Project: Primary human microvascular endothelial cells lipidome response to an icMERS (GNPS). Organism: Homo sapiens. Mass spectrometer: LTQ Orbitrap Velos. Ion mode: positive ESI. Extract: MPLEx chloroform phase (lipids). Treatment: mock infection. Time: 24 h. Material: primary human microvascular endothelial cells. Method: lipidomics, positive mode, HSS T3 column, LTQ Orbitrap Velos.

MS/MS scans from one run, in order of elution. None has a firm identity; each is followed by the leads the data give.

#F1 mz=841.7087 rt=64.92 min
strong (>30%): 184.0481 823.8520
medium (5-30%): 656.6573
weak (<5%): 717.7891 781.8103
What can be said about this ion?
Probably SM 44:2;O2, C49H97N2O6P, as [M+H]+. This scan alone may not settle the call. Estimated probability 0.84.

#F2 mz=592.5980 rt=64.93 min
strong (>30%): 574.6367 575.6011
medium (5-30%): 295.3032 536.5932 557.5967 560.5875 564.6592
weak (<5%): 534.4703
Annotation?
Ion formula C39H78NO2+; adduct and structure open. This scan alone may not settle the call.

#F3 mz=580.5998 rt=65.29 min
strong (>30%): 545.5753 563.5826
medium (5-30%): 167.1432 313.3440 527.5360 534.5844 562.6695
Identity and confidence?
Tentative composition C38H78NO2+. This scan alone may not settle the call. Some main peaks are unassigned, so the spectrum may be mixed.

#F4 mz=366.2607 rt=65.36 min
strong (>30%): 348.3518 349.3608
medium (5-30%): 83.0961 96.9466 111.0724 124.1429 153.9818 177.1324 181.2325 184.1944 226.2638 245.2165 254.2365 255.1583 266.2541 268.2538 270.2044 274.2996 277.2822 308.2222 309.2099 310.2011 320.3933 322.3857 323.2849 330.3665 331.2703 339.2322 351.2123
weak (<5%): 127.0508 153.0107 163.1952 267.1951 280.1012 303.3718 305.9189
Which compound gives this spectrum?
Tentative composition C21H36NO4+. This scan alone may not settle the call.

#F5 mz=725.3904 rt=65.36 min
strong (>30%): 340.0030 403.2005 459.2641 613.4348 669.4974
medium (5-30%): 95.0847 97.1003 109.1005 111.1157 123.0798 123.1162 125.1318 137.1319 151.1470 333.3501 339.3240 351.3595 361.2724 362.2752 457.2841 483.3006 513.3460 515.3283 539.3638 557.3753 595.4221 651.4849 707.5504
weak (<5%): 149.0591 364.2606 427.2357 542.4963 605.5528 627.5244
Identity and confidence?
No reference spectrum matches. Formula: undetermined. Small ions: 151.1470 C11H19+, 137.1319 C10H17+, 125.1318 C9H17+, 123.1162 C9H15+, 111.1157 C8H15+, 109.1005 C8H13+, 97.1003 C7H13+, 95.0847 C7H11+.

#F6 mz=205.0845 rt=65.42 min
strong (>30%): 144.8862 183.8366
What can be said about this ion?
Tentative composition C12H13O3+. This scan alone may not settle the call.

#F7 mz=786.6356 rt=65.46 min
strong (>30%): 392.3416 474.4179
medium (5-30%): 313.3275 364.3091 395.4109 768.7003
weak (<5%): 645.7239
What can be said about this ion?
A weak lead: PE O-40:2, C45H88NO7P, [M+H]+. This scan alone may not settle the call. Estimated probability 0.50.

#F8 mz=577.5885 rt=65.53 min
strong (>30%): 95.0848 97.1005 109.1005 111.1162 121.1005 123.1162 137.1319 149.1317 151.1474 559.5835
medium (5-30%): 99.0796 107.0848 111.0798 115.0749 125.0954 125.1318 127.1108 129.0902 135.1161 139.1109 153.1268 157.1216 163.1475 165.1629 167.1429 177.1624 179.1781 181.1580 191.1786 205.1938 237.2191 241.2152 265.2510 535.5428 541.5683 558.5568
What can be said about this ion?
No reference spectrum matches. Formula candidates: C39H77O2+, score 0.87. If right, neutral C39H76O2, [M+H]+. Under C39H77O2+: fragments: 137.1319 C10H17+, 123.1162 C9H15+, 109.1005 C8H13+, 95.0848 C7H11+. Neutral losses: 2 H2O to 541.5683.

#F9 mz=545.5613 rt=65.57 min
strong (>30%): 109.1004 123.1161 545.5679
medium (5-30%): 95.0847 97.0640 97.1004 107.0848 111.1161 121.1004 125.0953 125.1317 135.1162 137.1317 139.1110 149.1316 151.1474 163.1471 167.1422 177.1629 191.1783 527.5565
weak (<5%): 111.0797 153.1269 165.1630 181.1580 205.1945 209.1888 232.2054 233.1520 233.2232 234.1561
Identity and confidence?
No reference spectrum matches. Formula candidates: C38H73O+, score 0.87. Under C38H73O+: assigned ions: 167.1422 C11H19O+, 123.1161 C9H15+, 109.1004 C8H13+.

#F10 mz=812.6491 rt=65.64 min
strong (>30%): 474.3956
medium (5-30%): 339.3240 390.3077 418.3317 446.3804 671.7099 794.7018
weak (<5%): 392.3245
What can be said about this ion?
Ion formula C47H91NO7P+; adduct and structure open. Likely class: Glycerophospholipids. This scan alone may not settle the call. Estimated probability 0.97.

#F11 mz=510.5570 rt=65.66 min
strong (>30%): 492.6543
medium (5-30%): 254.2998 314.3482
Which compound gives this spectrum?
Ion formula C34H72NO+; adduct and structure open. This scan alone may not settle the call.

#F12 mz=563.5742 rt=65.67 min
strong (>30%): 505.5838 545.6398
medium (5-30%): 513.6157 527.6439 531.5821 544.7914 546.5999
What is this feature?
Likely inorganic or metal-containing ion. Estimated probability 0.65.

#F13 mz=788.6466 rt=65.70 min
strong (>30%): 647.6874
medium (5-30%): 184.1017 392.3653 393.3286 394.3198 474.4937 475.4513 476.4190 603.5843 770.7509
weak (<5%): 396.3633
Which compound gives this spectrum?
Peaks explained: 603.5843 C44H75+, 476.4190 C27H59NO3P+. Tentative composition C45H91NO7P+. Estimated probability 0.70.

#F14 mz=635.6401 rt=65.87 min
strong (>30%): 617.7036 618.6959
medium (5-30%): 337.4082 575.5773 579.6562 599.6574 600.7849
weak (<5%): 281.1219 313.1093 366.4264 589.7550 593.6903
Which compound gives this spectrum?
Likely inorganic or metal-containing ion. Estimated probability 0.65.

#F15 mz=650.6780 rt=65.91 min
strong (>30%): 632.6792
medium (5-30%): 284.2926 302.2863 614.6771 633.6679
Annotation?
Likely inorganic or metal-containing ion. Estimated probability 0.65.
